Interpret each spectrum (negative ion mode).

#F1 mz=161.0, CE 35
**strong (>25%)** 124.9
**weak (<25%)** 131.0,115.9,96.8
Ion formula probably C6H3Cl2O-. This spectrum alone may not be enough to confirm it. RT = 43.6 min

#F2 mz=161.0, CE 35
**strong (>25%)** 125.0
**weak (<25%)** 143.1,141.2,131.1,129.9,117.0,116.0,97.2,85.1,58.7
Ion formula probably C6H3Cl2O-. This spectrum alone may not be enough to confirm it. RT = 44.5 min

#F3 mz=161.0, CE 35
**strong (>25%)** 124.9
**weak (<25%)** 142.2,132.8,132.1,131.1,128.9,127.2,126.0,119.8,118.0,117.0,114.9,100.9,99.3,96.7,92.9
Ion formula probably C6H3Cl2O-. This spectrum alone may not be enough to confirm it. RT = 46.0 min

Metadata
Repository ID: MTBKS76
